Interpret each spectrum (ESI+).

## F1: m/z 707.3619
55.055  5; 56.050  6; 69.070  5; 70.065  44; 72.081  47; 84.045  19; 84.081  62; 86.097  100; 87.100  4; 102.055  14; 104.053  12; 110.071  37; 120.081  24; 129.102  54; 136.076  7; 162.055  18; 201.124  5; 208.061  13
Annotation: Low-mass fragments fit 136.076 C8H10NO+, 129.102 C6H13N2O+, 120.081 C8H10N+, 110.071 C5H8N3+, 102.055 C4H8NO2+, 86.097 C5H12N+, 84.081 C5H10N+, 84.045 C4H6NO+, 72.081 C4H10N+, 70.065 C4H8N+, 56.050 C3H6N+. Retention time: 4.3 min.

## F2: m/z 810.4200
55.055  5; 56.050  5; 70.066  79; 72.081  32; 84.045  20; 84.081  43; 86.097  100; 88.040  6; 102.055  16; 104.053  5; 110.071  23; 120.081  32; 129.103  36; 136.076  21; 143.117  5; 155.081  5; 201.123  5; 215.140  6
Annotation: Low-mass fragments fit 136.076 C8H10NO+, 129.103 C6H13N2O+, 120.081 C8H10N+, 110.071 C5H8N3+, 102.055 C4H8NO2+, 88.040 C3H6NO2+, 86.097 C5H12N+, 84.081 C5H10N+, 84.045 C4H6NO+, 72.081 C4H10N+, 70.066 C4H8N+. Retention time: 3.9 min.

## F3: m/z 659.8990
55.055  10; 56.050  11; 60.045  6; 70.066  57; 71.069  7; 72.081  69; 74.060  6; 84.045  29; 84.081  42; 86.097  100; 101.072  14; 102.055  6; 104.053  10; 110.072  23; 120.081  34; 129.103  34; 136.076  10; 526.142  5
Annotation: Low-mass fragments fit 136.076 C8H10NO+, 129.103 C6H13N2O+, 120.081 C8H10N+, 102.055 C4H8NO2+, 101.072 C4H9N2O+, 86.097 C5H12N+, 84.081 C5H10N+, 84.045 C4H6NO+, 74.060 C3H8NO+, 72.081 C4H10N+, 70.066 C4H8N+, 60.045 C2H6NO+, 56.050 C3H6N+, 55.055 C4H7+. Retention time: 5.3 min.

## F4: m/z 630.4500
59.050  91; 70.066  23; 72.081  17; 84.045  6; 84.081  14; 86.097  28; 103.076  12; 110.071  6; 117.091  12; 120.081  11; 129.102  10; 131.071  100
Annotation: Low-mass fragments fit 131.071 C6H11O3+, 129.102 C6H13N2O+, 120.081 C8H10N+, 117.091 C6H13O2+, 110.071 C5H8N3+, 103.076 C5H11O2+, 86.097 C5H12N+, 84.081 C5H10N+, 84.045 C4H6NO+, 72.081 C4H10N+, 70.066 C4H8N+, 59.050 C3H7O+. Retention time: 5.3 min.

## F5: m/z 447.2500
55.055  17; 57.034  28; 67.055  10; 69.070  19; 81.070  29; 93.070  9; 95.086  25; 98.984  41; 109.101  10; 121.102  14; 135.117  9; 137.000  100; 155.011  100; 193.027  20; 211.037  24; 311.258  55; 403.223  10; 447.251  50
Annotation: Tentative composition C22H40O7P+. This scan alone may not settle the call. Retention time: 6.0 min.
Peak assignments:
55.055 C4H7+
57.034 C3H5O+
67.055 C5H7+
69.070 C5H9+
81.070 C6H9+
93.070 C7H9+
95.086 C7H11+
98.984 H4O4P+
109.101 C8H13+
121.102 C9H13+
135.117 C10H15+
137.000 C3H6O4P+
155.011 C3H8O5P+
193.027 C6H10O5P+
211.037 C6H12O6P+
311.258 C19H35O3+
447.251 precursor

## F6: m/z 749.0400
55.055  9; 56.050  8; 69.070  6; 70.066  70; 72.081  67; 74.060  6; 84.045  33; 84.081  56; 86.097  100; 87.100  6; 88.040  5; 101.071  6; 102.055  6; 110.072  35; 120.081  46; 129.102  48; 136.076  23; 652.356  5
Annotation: Low-mass fragments fit 136.076 C8H10NO+, 129.102 C6H13N2O+, 120.081 C8H10N+, 102.055 C4H8NO2+, 101.071 C4H9N2O+, 88.040 C3H6NO2+, 86.097 C5H12N+, 84.081 C5H10N+, 84.045 C4H6NO+, 74.060 C3H8NO+, 72.081 C4H10N+, 70.066 C4H8N+, 69.070 C5H9+, 56.050 C3H6N+, 55.055 C4H7+. Retention time: 5.1 min.

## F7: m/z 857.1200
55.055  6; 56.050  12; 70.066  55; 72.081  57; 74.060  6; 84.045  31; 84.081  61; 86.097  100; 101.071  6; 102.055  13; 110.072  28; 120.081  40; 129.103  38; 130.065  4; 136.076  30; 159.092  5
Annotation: Low-mass fragments fit 159.092 C10H11N2+, 136.076 C8H10NO+, 129.103 C6H13N2O+, 120.081 C8H10N+, 110.072 C5H8N3+, 102.055 C4H8NO2+, 101.071 C4H9N2O+, 86.097 C5H12N+, 84.081 C5H10N+, 84.045 C4H6NO+, 74.060 C3H8NO+, 72.081 C4H10N+, 70.066 C4H8N+, 56.050 C3H6N+, 55.055 C4H7+. Retention time: 5.2 min.

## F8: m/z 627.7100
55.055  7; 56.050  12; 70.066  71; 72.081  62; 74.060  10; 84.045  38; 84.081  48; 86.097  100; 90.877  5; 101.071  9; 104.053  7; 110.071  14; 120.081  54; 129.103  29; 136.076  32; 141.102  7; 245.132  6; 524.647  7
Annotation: Low-mass fragments fit 136.076 C8H10NO+, 129.103 C6H13N2O+, 120.081 C8H10N+, 110.071 C5H8N3+, 101.071 C4H9N2O+, 86.097 C5H12N+, 84.081 C5H10N+, 84.045 C4H6NO+, 74.060 C3H8NO+, 72.081 C4H10N+, 70.066 C4H8N+, 56.050 C3H6N+, 55.055 C4H7+. Retention time: 5.2 min.

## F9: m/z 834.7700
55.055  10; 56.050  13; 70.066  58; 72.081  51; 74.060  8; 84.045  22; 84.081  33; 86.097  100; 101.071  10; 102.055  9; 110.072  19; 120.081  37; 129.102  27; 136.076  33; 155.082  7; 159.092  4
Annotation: Low-mass fragments fit 155.082 C7H11N2O2+, 136.076 C8H10NO+, 129.102 C6H13N2O+, 120.081 C8H10N+, 110.072 C5H8N3+, 102.055 C4H8NO2+, 101.071 C4H9N2O+, 86.097 C5H12N+, 84.081 C5H10N+, 84.045 C4H6NO+, 74.060 C3H8NO+, 72.081 C4H10N+, 70.066 C4H8N+, 56.050 C3H6N+, 55.055 C4H7+. Retention time: 5.0 min.

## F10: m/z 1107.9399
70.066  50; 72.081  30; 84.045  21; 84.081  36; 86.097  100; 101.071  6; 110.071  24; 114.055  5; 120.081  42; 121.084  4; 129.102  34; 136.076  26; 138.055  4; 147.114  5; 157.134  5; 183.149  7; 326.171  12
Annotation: Low-mass fragments fit 136.076 C8H10NO+, 129.102 C6H13N2O+, 120.081 C8H10N+, 114.055 C5H8NO2+, 110.071 C5H8N3+, 101.071 C4H9N2O+, 86.097 C5H12N+, 84.081 C5H10N+, 84.045 C4H6NO+, 72.081 C4H10N+, 70.066 C4H8N+. Retention time: 5.4 min.

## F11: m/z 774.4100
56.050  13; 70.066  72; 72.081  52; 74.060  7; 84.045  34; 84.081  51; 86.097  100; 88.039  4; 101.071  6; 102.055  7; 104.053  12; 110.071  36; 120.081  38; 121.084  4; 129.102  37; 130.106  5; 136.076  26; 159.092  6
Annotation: Low-mass fragments fit 159.092 C10H11N2+, 136.076 C8H10NO+, 129.102 C6H13N2O+, 120.081 C8H10N+, 110.071 C5H8N3+, 102.055 C4H8NO2+, 101.071 C4H9N2O+, 86.097 C5H12N+, 84.081 C5H10N+, 84.045 C4H6NO+, 74.060 C3H8NO+, 72.081 C4H10N+, 70.066 C4H8N+, 56.050 C3H6N+. Retention time: 4.1 min.

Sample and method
Organism or sample type: Mus musculus
Acquired on: Q Exactive
Run details: method: reverse phase C18, positive ESI, Q Exactive; extract: methanol-water (1:1); material: colon
Title: ABX 3D Mouse Plates 1-16
Tags: 3DMouse
